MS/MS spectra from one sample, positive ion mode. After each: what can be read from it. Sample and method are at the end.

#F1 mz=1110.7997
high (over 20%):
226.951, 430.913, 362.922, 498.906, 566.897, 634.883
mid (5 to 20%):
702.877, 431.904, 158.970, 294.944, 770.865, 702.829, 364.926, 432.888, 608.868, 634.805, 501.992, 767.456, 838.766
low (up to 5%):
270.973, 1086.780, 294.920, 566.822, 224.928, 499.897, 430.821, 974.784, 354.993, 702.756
Probably not a sample metabolite as such: salt cluster ion, C16H12O28F6Na15+. Elutes at 688 s.

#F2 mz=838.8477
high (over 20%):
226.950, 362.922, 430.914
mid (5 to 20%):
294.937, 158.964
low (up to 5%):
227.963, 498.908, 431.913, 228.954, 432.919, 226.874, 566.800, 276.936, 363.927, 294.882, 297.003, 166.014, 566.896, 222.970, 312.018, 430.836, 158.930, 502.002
Probably not a sample metabolite as such: salt cluster ion, C12H8O20F6Na11+. Elutes at 693 s.

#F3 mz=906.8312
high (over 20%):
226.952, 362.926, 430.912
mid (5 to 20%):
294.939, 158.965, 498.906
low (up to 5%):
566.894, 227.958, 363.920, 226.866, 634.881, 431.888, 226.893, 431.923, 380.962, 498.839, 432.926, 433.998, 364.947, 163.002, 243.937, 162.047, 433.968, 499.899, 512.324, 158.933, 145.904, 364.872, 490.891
Probably not a sample metabolite as such: salt cluster ion, C13H13O26Na14+. Elutes at 695 s.

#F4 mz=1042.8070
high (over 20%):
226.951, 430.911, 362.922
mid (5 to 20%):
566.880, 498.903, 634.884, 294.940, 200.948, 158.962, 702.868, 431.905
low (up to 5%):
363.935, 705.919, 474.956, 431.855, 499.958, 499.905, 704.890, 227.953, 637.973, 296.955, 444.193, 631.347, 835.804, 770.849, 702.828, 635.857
Probably not a sample metabolite as such: salt cluster ion, C15H13O28F3Na15+. Elutes at 702 s.

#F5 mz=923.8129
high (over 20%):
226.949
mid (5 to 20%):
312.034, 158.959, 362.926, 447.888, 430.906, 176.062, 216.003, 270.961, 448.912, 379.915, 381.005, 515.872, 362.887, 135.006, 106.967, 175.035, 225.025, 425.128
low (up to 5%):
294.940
Probably not a sample metabolite as such: salt cluster ion, C13H16NO24Na12K2+. This scan alone may not settle the call. Elutes at 703 s.

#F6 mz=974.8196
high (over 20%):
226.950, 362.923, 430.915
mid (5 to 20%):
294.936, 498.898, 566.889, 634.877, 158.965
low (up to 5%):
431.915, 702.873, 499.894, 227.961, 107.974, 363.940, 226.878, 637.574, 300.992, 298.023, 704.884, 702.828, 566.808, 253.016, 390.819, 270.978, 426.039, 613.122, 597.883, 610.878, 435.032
Probably not a sample metabolite as such: salt cluster ion, C14H14O28Na15+. Elutes at 706 s.

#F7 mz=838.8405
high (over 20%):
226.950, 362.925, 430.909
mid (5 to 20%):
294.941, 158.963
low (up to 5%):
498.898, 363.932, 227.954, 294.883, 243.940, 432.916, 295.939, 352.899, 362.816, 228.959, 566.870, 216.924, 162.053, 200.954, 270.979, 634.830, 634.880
Probably not a sample metabolite as such: salt cluster ion, C12H8O20F6Na11+. Elutes at 724 s.

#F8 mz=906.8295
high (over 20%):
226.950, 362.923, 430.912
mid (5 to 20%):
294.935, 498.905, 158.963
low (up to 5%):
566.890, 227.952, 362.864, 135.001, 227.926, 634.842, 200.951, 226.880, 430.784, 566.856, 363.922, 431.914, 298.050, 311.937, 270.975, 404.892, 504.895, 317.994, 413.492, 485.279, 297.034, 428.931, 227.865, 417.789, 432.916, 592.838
Probably not a sample metabolite as such: salt cluster ion, C13H13O26Na14+. Elutes at 724 s.

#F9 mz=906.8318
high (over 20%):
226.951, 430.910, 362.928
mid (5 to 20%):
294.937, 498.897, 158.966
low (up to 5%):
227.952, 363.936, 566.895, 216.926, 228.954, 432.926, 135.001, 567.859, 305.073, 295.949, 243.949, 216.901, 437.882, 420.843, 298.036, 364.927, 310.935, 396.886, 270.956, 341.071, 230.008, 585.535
Probably not a sample metabolite as such: salt cluster ion, C13H13O26Na14+. Elutes at 726 s.

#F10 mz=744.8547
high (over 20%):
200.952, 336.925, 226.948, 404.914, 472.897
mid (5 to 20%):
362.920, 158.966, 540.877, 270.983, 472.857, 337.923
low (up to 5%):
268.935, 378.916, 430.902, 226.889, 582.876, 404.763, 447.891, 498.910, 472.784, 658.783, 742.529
Probably not a sample metabolite as such: salt cluster ion, C8H13O22PNa11+. Elutes at 733 s.

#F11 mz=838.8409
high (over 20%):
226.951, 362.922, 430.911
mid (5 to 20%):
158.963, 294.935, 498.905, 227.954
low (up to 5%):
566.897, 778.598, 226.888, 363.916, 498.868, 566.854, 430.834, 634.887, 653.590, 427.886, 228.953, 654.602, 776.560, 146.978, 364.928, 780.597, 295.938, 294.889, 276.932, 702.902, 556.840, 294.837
Probably not a sample metabolite as such: salt cluster ion, C12H8O20F6Na11+. Elutes at 738 s.

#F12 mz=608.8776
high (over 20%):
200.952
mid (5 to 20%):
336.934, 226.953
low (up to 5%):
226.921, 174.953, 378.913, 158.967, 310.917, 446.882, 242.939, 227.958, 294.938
Reads as inorganic or metal-containing ion. Elutes at 738 s.

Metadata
Source given for the study: animalia
Acquired on: maXis
Preparation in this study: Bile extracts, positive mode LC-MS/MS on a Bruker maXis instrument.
Material: bile
Method: positive mode LC-MS/MS, maXis
Project: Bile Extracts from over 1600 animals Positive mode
Tags: Bile Acids, Animals, Bile Salts
MassIVE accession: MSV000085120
